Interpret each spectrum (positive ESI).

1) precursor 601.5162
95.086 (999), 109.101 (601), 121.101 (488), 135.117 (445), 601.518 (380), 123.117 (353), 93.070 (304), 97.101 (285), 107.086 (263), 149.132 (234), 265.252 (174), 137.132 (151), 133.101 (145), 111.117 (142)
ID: C39H69O4+; most likely C39H70O5 as [M+H-H2O]+. No structure assigned. Estimated probability 0.83. Eluted at 3969 s.
Annotated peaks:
601.518 = C39H69O4+ precursor
265.252 = C18H33O+
149.132 = C11H17+
137.132 = C10H17+
135.117 = C10H15+
133.101 = C10H13+
123.117 = C9H15+
121.101 = C9H13+
111.117 = C8H15+
109.101 = C8H13+
107.086 = C8H11+
97.101 = C7H13+
95.086 = C7H11+
93.070 = C7H9+

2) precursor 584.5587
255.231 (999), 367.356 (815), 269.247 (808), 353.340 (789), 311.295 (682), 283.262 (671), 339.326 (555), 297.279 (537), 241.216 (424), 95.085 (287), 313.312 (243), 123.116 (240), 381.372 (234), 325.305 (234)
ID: Tentatively dipentadecan-7-yl hexanedioate, CCCCCCCCC(CCCCCC)OC(=O)CCCCC(=O)OC(CCCCCC)CCCCCCCC or a related isomer (C36H70O4, [M+NH4]+). Estimated probability 0.50. Eluted at 3978 s.
Annotated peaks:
381.372 = C25H49O2+
367.356 = C24H47O2+
353.340 = C23H45O2+
339.326 = C22H43O2+
311.295 = C20H39O2+
297.279 = C19H37O2+
283.262 = C18H35O2+
269.247 = C17H33O2+
255.231 = C16H31O2+
241.216 = C15H29O2+
123.116 = C9H15+
95.085 = C7H11+

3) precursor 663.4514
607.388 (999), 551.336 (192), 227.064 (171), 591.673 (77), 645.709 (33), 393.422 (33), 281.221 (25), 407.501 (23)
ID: [M+H]+ of C42H63O4P; probably Tris(2,4-di-tert-butylphenyl)phosphate, CC(C)(C)c1ccc(OP(=O)(Oc2ccc(C(C)(C)C)cc2C(C)(C)C)Oc2ccc(C(C)(C)C)cc2C(C)(C)C)c(C(C)(C)C)c1 or a near isomer. Likely class: Organic phosphoric acids and derivatives. Estimated probability 0.71. Eluted at 3996 s.
Chance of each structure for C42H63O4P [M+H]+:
Tris(2,4-di-tert-butylphenyl)phosphate, CC(C)(C)c1ccc(OP(=O)(Oc2ccc(C(C)(C)C)cc2C(C)(C)C)Oc2ccc(C(C)(C)C)cc2C(C)(C)C)c(C(C)(C)C)c1 (0.44)
CC(C)(C)c1cc(OP(=O)(Oc2ccc(C(C)(C)C)cc2C(C)(C)C)Oc2ccc(C(C)(C)C)cc2C(C)(C)C)cc(C(C)(C)C)c1 (0.05)
tris[3,5-di(butan-2-yl)phenyl] phosphate, CCC(C)c1cc(OP(=O)(Oc2cc(C(C)CC)cc(C(C)CC)c2)Oc2cc(C(C)CC)cc(C(C)CC)c2)cc(C(C)CC)c1 (0.03)
none of these (0.48)
Annotated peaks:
607.388 = C38H56O4P+

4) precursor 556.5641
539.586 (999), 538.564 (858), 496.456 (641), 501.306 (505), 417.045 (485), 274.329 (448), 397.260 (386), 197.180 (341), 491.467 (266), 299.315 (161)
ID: Ion formula probably C35H74NO3+. A better scan would help confirm this. Eluted at 4002 s.

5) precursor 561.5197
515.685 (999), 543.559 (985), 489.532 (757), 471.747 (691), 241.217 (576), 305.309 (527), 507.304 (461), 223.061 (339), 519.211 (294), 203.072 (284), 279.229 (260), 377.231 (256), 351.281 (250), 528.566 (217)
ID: Ion formula C35H70NaO3+; adduct and structure open. This ion alone may not settle the call. Eluted at 4007 s.

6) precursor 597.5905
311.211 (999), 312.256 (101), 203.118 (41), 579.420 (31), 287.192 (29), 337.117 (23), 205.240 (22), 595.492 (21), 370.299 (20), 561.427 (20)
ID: Ion formula probably C37H77N2O3+. A better scan would help confirm this. Eluted at 4012 s.

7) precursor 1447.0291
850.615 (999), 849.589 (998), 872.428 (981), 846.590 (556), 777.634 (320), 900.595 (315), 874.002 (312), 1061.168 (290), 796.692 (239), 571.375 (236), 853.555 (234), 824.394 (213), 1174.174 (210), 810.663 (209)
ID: Ion formula probably C79H150NO17P2+. This ion alone may not settle the call. Some main peaks are unassigned, so the spectrum may be mixed. Eluted at 4027 s.

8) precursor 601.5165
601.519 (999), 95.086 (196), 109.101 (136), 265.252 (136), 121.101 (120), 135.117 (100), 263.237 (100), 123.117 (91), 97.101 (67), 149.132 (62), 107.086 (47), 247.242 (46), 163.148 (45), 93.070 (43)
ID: C39H69O4+; most likely C39H70O5 as [M+H-H2O]+. No structure assigned. Estimated probability 0.84. Eluted at 4031 s.
Annotated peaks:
601.519 = C39H69O4+ precursor
265.252 = C18H33O+
263.237 = C18H31O+
247.242 = C18H31+
163.148 = C12H19+
149.132 = C11H17+
135.117 = C10H15+
123.117 = C9H15+
121.101 = C9H13+
109.101 = C8H13+
107.086 = C8H11+
97.101 = C7H13+
95.086 = C7H11+
93.070 = C7H9+

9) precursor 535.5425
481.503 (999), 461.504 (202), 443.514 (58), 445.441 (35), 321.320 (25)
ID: Reads as inorganic or metal-containing ion. A better scan would help confirm this. Estimated probability 0.78. Eluted at 4047 s.

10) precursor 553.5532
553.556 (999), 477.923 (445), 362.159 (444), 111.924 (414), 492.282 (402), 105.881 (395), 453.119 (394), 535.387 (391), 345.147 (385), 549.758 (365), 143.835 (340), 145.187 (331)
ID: Ion formula probably C36H73O3+. A better scan would help confirm this. Eluted at 4048 s.

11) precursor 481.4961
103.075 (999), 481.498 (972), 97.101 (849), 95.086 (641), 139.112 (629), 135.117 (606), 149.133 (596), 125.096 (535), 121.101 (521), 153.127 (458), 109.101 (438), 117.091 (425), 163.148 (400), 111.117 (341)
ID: Tentatively Methyl hentriacontanoate, CCCCCCCCCCCCCCCCCCCCCCCCCCCCCCC(=O)OC or a related isomer (C32H64O2, [M+H]+). Estimated probability 0.51. Eluted at 4049 s.
Chance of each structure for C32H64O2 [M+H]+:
Methyl hentriacontanoate, CCCCCCCCCCCCCCCCCCCCCCCCCCCCCCC(=O)OC (0.21)
ethyl triacontanoate, CCCCCCCCCCCCCCCCCCCCCCCCCCCCCC(=O)OCC (0.05)
hexyl hexacosanoate, CCCCCCCCCCCCCCCCCCCCCCCCCC(=O)OCCCCCC (0.04)
none of these (0.70)
Annotated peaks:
481.498 = C32H65O2+ precursor
163.148 = C12H19+
153.127 = C10H17O+
149.133 = C11H17+
139.112 = C9H15O+
135.117 = C10H15+
125.096 = C8H13O+
121.101 = C9H13+
117.091 = C6H13O2+
111.117 = C8H15+
109.101 = C8H13+
103.075 = C5H11O2+
97.101 = C7H13+
95.086 = C7H11+

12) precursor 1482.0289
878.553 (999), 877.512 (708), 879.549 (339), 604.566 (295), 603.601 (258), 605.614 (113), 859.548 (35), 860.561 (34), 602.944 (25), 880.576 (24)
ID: Ion formula probably C81H150NaO17P2+. What was isolated is the M+2 isotope of that ion. Eluted at 4064 s.

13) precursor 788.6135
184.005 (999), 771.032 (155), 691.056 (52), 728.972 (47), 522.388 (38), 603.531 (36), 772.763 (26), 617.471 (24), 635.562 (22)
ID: Ion formula probably C44H87NO8P+. Some main peaks are unassigned, so the spectrum may be mixed. Eluted at 4067 s.

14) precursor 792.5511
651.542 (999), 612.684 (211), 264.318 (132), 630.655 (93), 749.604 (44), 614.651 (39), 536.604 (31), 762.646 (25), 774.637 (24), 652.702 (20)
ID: Ion formula probably C45H79NO8P+. A better scan would help confirm this. Eluted at 4070 s.

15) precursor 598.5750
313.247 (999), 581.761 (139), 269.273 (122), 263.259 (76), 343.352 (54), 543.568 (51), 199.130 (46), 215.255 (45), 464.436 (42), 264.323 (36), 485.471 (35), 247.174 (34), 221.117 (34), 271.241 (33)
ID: Ion formula probably C37H76NO4+. A better scan would help confirm this. Some main peaks are unassigned, so the spectrum may be mixed. Eluted at 4071 s.

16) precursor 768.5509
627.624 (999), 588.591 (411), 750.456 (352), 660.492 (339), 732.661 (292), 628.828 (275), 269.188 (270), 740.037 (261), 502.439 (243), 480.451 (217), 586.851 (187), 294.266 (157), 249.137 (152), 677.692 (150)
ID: Ion formula probably C43H79NO8P+. Eluted at 4072 s.

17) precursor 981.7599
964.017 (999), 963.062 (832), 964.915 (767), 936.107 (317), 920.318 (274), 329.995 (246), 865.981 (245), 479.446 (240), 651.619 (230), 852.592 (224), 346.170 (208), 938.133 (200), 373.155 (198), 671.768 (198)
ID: Ion formula C63H101N2O6+; adduct and structure open. This ion alone may not settle the call. Eluted at 4080 s.

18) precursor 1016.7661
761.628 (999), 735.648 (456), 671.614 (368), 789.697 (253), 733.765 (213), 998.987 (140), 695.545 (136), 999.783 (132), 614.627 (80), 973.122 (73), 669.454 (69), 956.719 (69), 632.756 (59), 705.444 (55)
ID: Ion formula C67H102NO6+; adduct and structure open. Likely class: Glycerolipids. A better scan would help confirm this. Estimated probability 0.96. Eluted at 4081 s.
Annotated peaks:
789.697 = C50H93O6+
761.628 = C50H83NO4+•
735.648 = C46H87O6+
695.545 = C51H69N+•
671.614 = C48H79O+

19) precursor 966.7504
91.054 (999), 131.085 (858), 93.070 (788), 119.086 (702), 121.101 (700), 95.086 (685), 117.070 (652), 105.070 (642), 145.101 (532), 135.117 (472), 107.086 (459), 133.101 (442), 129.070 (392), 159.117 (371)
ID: Ion formula probably C63H100NO6+. Eluted at 4081 s.
Annotated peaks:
159.117 = C12H15+
145.101 = C11H13+
135.117 = C10H15+
133.101 = C10H13+
131.085 = C10H11+
129.070 = C10H9+
121.101 = C9H13+
119.086 = C9H11+
117.070 = C9H9+
107.086 = C8H11+
105.070 = C8H9+
95.086 = C7H11+
93.070 = C7H9+
91.054 = C7H7+

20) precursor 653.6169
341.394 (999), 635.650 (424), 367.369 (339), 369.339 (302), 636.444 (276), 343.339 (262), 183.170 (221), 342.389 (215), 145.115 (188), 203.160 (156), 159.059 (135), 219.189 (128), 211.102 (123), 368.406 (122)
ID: Ion formula probably C40H81N2O4+. This ion alone may not settle the call. Eluted at 4087 s.

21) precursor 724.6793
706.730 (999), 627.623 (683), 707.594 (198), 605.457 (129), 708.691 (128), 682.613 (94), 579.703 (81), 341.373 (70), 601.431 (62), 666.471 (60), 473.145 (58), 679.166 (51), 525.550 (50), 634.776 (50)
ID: Ion formula probably C45H90NO5+. A better scan would help confirm this. Eluted at 4093 s.

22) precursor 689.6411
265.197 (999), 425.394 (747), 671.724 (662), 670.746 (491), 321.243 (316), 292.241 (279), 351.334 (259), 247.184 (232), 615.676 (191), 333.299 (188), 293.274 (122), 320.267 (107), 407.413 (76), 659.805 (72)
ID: Ion formula probably C45H85O4+. Eluted at 4099 s.

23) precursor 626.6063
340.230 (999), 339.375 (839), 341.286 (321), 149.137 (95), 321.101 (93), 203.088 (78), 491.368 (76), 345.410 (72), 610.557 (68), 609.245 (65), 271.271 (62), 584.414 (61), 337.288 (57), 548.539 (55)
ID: Ion formula probably C39H80NO4+. Eluted at 4109 s.

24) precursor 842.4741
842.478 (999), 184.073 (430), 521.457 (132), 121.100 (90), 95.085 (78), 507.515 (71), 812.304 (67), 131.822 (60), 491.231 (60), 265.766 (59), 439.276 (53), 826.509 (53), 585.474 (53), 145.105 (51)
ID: By mass alone: 121.100 C9H13+, 95.085 C7H11+. Eluted at 4124 s.

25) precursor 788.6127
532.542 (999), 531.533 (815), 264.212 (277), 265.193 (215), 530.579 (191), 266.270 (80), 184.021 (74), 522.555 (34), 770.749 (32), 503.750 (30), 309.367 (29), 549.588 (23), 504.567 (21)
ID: Ion formula probably C44H87NO8P+. A better scan would help confirm this. Eluted at 4131 s.

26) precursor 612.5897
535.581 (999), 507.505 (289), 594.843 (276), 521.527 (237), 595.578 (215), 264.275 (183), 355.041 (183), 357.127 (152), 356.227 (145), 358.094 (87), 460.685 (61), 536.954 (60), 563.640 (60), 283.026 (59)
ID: Ion formula probably C38H78NO4+. Eluted at 4133 s.

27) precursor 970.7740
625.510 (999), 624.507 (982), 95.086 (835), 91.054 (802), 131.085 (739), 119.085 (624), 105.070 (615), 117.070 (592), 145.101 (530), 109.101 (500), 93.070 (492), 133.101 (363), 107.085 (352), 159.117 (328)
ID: Ion formula probably C63H102NO6+. What was isolated is the M+2 isotope of that ion. Estimated probability 0.64. Eluted at 4138 s.

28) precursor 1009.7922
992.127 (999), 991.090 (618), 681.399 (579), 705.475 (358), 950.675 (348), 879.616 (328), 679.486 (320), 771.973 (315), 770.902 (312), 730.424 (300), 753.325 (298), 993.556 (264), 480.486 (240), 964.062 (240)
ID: Ion formula probably C65H105N2O6+. This ion alone may not settle the call. Eluted at 4140 s.

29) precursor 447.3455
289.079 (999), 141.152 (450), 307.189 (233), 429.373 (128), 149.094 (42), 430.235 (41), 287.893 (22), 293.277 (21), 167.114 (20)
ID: Ion formula probably C28H47O4+. A better scan would help confirm this. Some main peaks are unassigned, so the spectrum may be mixed. Eluted at 4147 s.

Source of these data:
Source: Mus musculus
Instrument: LTQ Orbitrap Velos
Preparation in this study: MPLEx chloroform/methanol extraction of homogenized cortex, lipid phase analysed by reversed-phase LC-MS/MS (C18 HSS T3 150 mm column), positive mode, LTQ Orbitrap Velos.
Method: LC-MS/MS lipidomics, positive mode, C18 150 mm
Time: 2 days
Treatment: West Nile virus E218A mutant
Extract: MPLEx chloroform/methanol, lipid phase
Strain: C57BL/6J
Material: brain cortex
Project: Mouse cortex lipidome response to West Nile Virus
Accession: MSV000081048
